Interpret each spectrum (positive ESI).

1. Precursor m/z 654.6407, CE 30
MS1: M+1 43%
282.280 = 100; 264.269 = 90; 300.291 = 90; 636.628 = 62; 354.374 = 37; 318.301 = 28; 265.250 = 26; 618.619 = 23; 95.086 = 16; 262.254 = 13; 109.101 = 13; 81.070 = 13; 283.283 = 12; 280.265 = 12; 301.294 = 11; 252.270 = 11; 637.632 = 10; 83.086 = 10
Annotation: Probably Cer 41:0;O3, C41H83NO4, as [M+H]+. Observed at 412 s.
Peaks: 81.070: C6H9+; 83.086: C6H11+; 95.086: C7H11+; 109.101: C8H13+; 262.254: C18H32N+; 264.269: C18H34N+; 280.265: C18H34NO+; 282.280: C18H36NO+; 300.291: C18H38NO2+; 318.301: C18H40NO3+; 354.374: C23H48NO+; 618.619: C41H80NO2+ (loss of 2 H2O)

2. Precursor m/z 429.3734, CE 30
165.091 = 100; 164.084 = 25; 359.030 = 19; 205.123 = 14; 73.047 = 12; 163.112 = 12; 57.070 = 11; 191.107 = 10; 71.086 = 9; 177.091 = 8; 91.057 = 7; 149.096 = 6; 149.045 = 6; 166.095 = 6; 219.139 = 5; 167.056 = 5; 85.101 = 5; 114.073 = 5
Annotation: Ion C29H49O2+, likely [M+H]+ of C29H48O2; structure open. Likely class: Prenol lipids. The spectrum may be mixed. Observed at 442 s.
Peaks: 57.070: C4H9+; 71.086: C5H11+; 85.101: C6H13+; 149.096: C10H13O+; 163.112: C11H15O+; 164.084: C10H12O2+•; 165.091: C10H13O2+; 177.091: C11H13O2+; 191.107: C12H15O2+; 205.123: C13H17O2+; 219.139: C14H19O2+
Possible structures for C29H48O2 [M+H]+ (probability): 0.36 CC(=CCCC(C)CCCC1(C)CCc2c(C)c(O)c(C)c(C)c2O1)CCCC(C)C; 0.04 Cc1c(C)c2c(c(C)c1O)CCC(C)(CCCC(C)CCCC(C)CCC1CC1C)O2; 0.60 something else

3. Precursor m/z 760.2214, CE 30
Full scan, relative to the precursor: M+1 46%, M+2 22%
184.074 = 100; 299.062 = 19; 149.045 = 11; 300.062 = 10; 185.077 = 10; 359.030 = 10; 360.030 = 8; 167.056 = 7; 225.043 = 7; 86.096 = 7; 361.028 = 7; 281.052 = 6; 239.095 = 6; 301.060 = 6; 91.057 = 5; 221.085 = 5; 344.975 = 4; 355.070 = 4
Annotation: Reads as siloxane background ion. A better scan would help confirm this. Observed at 413 s.

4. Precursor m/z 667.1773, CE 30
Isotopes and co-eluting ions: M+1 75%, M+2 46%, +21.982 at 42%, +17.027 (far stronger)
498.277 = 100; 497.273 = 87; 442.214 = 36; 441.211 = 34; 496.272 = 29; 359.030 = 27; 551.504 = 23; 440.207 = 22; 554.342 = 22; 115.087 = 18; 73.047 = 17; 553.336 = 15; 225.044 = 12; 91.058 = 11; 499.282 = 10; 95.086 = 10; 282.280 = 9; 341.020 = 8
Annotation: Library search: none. No confident formula. Observed at 417 s.

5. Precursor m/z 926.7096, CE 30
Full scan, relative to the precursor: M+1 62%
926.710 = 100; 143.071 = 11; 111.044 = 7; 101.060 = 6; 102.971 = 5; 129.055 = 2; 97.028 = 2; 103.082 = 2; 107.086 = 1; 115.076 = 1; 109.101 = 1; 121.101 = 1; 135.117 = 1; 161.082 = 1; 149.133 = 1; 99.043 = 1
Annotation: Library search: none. No confident formula. Observed at 401 s.

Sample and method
Source: Chryseobacterium timonianum
Instrument: Thermo Orbitrap Exploris 120
Study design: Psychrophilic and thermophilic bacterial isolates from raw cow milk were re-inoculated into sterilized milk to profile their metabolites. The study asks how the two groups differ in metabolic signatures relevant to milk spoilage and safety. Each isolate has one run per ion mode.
Strain: isolate G5
Material: sterilized milk culture
Group: psychrophile
Method: positive ion mode
Treatment: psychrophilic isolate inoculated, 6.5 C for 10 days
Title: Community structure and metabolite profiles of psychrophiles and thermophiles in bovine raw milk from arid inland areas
